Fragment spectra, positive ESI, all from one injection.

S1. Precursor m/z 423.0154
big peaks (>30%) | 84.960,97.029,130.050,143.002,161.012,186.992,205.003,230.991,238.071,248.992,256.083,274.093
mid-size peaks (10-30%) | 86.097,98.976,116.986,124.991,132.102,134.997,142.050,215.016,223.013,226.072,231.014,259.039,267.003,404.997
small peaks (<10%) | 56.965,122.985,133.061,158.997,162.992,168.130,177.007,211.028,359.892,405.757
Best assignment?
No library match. Formula: undetermined. By mass alone: 142.050 C6H8NO3+, 132.102 C6H14NO2+, 130.050 C5H8NO3+, 97.029 C5H5O2+, 86.097 C5H12N+. Retention time: 50 s.

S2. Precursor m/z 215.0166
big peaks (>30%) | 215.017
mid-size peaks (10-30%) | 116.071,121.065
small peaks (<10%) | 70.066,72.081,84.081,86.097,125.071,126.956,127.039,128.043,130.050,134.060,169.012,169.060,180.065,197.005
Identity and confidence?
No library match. Formula: undetermined. Retention time: 61 s.

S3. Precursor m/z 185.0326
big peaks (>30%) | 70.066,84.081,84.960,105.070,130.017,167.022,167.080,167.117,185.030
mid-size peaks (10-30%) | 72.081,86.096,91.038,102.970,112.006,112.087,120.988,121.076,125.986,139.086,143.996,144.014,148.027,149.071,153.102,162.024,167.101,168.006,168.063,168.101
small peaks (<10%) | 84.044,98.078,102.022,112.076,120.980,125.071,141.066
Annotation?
Ion formula C5H10KN2O3+; adduct and structure open. This ion alone may not settle the call. Retention time: 39 s.

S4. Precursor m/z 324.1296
big peaks (>30%) | 86.097 [C5H12N+],132.102 [C6H14NO2+]
mid-size peaks (10-30%) | 112.051
What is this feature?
Ion formula probably C12H22NO9+. This ion alone may not settle the call. Confidence 0.65. Retention time: 46 s.

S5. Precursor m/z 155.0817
big peaks (>30%) | 94.065 [C6H8N+ loss of CH3NO2],113.964,120.045 [C7H6NO+ loss of H2O + NH3],137.071 [C7H9N2O+ loss of H2O],155.082 [C7H11N2O2+ precursor]
mid-size peaks (10-30%) | 72.938,112.076 [C6H10NO+ loss of HNCO],131.975,138.019,138.055 [C7H8NO2+ loss of NH3]
small peaks (<10%) | 90.948
What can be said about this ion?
C7H11N2O2+; most likely C7H10N2O2 as [M+H]+. No structure assigned. Confidence 0.73. Retention time: 59 s.

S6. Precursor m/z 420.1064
big peaks (>30%) | 76.022 [C2H6NS+],162.022 [C5H8NO3S+],179.049
mid-size peaks (10-30%) | 113.024 [C5H5O3+],130.050 [C5H8NO3+],144.012 [C5H6NO2S+],233.060 [C8H13N2O4S+],308.091 [C10H18N3O6S+]
small peaks (<10%) | 58.996 [C2H3S+],84.045 [C4H6NO+],116.017 [C4H6NOS+],120.081 [C8H10N+],142.033 [C6H8NOS+],166.087 [C9H12NO2+],170.027 [C7H8NO2S+],231.044 [C8H11N2O4S+],273.055 [C10H13N2O5S+],291.065 [C10H15N2O6S+],345.076 [C13H17N2O7S+ loss of C2H5NO2]
Best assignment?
C15H22N3O9S+; most likely C15H21N3O9S as [M+H]+. No structure assigned. Likely class: Carboxylic acids and derivatives. Confidence 0.90. Retention time: 60 s.

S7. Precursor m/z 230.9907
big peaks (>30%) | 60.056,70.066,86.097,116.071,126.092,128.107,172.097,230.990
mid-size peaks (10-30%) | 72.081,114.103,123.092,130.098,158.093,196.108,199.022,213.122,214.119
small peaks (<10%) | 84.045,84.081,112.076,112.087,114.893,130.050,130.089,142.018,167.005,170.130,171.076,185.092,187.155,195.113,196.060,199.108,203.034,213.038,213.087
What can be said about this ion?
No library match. Formula: undetermined. Retention time: 40 s.

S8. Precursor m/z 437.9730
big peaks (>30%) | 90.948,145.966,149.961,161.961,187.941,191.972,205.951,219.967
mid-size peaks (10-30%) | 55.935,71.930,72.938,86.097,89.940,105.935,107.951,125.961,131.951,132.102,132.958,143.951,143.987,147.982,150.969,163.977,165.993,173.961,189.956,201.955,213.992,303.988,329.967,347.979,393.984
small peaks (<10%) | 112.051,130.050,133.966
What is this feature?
Likely inorganic or metal-containing ion. Confidence 0.80. Retention time: 51 s.

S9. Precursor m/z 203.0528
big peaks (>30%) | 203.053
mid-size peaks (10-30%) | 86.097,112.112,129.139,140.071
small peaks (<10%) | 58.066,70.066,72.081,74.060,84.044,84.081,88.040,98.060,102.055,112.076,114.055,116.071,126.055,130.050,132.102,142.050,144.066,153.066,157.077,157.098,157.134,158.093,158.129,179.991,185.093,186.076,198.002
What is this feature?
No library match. Formula: undetermined. By mass alone: 130.050 C5H8NO3+, 126.055 C6H8NO2+, 98.060 C5H8NO+, 84.044 C4H6NO+. Retention time: 44 s.

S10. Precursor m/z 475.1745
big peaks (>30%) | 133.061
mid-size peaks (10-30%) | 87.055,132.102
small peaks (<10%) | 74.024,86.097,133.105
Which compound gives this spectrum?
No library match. Ranked ion formulas (unconfirmed): C19H28N6NaO5S+ 0.66. The first would be C19H28N6O5S as [M+Na]+. If C19H28N6NaO5S+: fragments: 133.061 C4H9N2O3+, 132.102 C6H14NO2+, 87.055 C3H7N2O+, 86.097 C5H12N+, 74.024 C2H4NO2+. Retention time: 44 s.

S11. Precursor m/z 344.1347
big peaks (>30%) | 280.119 [C14H18NO5+ loss of CH2O2 + H2O],308.113 [C15H18NO6+ loss of 2 H2O],326.124 [C15H20NO7+ loss of H2O]
mid-size peaks (10-30%) | 127.039 [C6H7O3+],136.076 [C8H10NO+],148.076 [C9H10NO+],165.055 [C9H9O3+],182.081 [C9H12NO3+],194.082 [C10H12NO3+],215.017
small peaks (<10%) | 69.034 [C4H5O+],97.029 [C5H5O2+],107.049 [C7H7O+],119.049 [C8H7O+],123.044 [C7H7O2+],143.058,144.066 [C6H10NO3+],147.044 [C9H7O2+],214.086 [C13H12NO2+],260.092 [C14H14NO4+ loss of CH8O4],262.108 [C14H16NO4+ loss of CH6O4],298.131,344.136 [C15H22NO8+ precursor]
What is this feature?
[M+H]+ of C15H21NO8; probably N-Fructosyl tyrosine, O=C(O)C(Cc1ccc(O)cc1)NCC1(O)OC(CO)C(O)C1O or a near isomer. Likely class: Carboxylic acids and derivatives. Confidence 0.82. Retention time: 56 s.
Ranked candidates for C15H21NO8 [M+H]+: N-(1-deoxy-fructopyranos-1-yl)-tyrosine betaine, O=C(O)C(Cc1ccc(O)cc1)NCC1(O)OCC(O)C(O)C1O 18%; N-Fructosyl tyrosine, O=C(O)C(Cc1ccc(O)cc1)NCC1(O)OC(CO)C(O)C1O 17%; O=C(O)C(Cc1ccc(O)cc1)NCC(=O)C(O)C(O)C(O)CO 3%; none of these 62%

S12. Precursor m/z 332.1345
big peaks (>30%) | 108.081 [C7H10N+],136.062,152.071 [C8H10NO2+],314.124 [C14H20NO7+ loss of H2O],332.134 [C14H22NO8+ precursor]
mid-size peaks (10-30%) | 81.034 [C5H5O+]
small peaks (<10%) | 86.097 [C5H12N+],129.103,132.102 [C6H14NO2+],170.081 [C8H12NO3+]
What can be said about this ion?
Ion formula C14H22NO8+; adduct and structure open. Confidence 0.96. Retention time: 51 s.

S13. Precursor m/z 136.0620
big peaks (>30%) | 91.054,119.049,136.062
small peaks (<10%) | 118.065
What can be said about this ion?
Ion formula C5H6N5+; adduct and structure open. Retention time: 55 s.

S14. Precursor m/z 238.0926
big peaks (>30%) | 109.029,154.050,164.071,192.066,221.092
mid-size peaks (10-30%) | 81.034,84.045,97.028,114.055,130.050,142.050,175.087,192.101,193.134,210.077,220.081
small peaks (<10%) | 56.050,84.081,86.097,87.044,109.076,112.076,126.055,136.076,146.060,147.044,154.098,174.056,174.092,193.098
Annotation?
Ion formula probably C8H16NO7+. Retention time: 51 s.

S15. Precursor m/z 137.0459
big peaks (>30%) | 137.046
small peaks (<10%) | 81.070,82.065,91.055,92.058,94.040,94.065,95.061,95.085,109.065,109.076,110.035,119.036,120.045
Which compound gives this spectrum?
C5H5N4O+; most likely C5H4N4O as [M+H]+. No structure assigned. Retention time: 58 s.

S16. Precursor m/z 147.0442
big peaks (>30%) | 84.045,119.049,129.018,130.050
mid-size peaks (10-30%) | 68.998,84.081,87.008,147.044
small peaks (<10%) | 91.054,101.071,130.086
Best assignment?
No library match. Formula: undetermined. Mass differences fit CO to 119.049, C6H6 to 68.998. By mass alone: 91.054 C7H7+, 84.081 C5H10N+, 84.045 C4H6NO+. Often a marker: 84.081 (lysine or pipecolate immonium), 84.045 (glutamate or glutamine fragment); isomers are possible. Retention time: 53 s.

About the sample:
Acquired on: Q Exactive
This injection: material: Fries; extract: methanol-water 1:1; method: reverse phase C18, positive ESI, Q Exactive
Dataset: Burger ingredients common human diet
Accession: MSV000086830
